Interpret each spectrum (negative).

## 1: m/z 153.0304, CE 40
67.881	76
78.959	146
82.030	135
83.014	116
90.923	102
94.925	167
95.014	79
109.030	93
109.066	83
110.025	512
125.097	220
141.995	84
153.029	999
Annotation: Ion C6H5N2O3-, likely [M-H]- of C6H6N2O3; structure open. Eluted at 419 s.

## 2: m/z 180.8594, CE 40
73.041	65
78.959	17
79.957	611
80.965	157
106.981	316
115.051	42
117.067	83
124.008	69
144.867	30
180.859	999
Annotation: Likely inorganic or metal-containing ion. The spectrum may be mixed. Eluted at 419 s.

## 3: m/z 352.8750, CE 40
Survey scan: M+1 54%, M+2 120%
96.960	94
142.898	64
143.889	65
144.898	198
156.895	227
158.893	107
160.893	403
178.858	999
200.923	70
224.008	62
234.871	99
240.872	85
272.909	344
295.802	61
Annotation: Likely inorganic or metal-containing ion. Eluted at 419 s.

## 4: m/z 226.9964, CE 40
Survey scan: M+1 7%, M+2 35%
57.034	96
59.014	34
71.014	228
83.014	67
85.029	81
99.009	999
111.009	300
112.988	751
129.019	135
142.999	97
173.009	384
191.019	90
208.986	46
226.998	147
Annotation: Ion C6H8ClO7-, likely [M-H]- of C6H9ClO7; structure open. Eluted at 420 s.
Fragment ions: 57.034 = C3H5O-; 71.014 = C3H3O2-; 83.014 = C4H3O2-; 85.029 = C4H5O2-; 99.009 = C4H3O3-; 111.009 = C5H3O3-; 112.988 = C4HO4-; 129.019 = C5H5O4-; 142.999 = C5H3O5-; 173.009 = C6H5O6-; 191.019 = C6H7O7-; 208.986 = C6H6ClO6-; 226.998 = C6H8ClO7- precursor
Candidates, with the chance of each: O=C1OC(C(O)CO)C2(O)OC12O as [M+Cl]-, p=8%; 5-[(1S)-1,2-dihydroxyethyl]-4-hydroperoxyoxolane-2,3-dione, O=C1OC(C(O)CO)C(OO)C1=O as [M+Cl]-, p=7%; 5-[(1S)-1,2-dihydroxyethyl]-3,3-dihydroxyoxolane-2,4-dione, O=C1OC(C(O)CO)C(=O)C1(O)O as [M+Cl]-, p=6%; O=C(O)C(O)C(O)C(Cl)C(O)C(=O)O as [M-H]- (in silico), p=4%; something else, p=75%

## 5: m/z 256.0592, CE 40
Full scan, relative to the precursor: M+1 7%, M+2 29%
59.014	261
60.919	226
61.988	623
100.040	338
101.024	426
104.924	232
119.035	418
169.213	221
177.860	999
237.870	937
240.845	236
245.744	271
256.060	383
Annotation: Ion formula probably C8H15ClNO6-. Eluted at 420 s.

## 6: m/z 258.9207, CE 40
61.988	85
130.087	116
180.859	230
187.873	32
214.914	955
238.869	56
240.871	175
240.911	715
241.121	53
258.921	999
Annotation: Likely inorganic or metal-containing ion. Eluted at 420 s.

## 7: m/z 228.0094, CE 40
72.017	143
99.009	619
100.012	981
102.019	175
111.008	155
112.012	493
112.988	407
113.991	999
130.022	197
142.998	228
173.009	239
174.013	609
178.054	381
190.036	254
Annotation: Ion formula probably C6H9ClNO6-. The selected precursor is its M+2 isotope peak. The spectrum may be mixed. Eluted at 420 s.

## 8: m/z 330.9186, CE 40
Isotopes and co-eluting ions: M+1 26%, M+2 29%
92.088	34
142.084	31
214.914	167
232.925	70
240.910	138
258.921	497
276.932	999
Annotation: Likely inorganic or metal-containing ion. Eluted at 421 s.

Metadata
Instrument: Thermo Q Exactive HF-X Orbitrap
Study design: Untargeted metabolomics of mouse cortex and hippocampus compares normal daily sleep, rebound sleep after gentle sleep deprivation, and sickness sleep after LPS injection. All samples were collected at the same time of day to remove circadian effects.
Preparation in this study: Tissue (10 mg) extracted in 80% methanol with heavy-labelled internal standards; HILIC ZIC-pHILIC pH 9; Q Exactive HF-X, positive/negative polarity switching, full MS; pooled QC injected regularly.
Method: data-dependent MS/MS, negative mode
Run type: pooled QC
Sample: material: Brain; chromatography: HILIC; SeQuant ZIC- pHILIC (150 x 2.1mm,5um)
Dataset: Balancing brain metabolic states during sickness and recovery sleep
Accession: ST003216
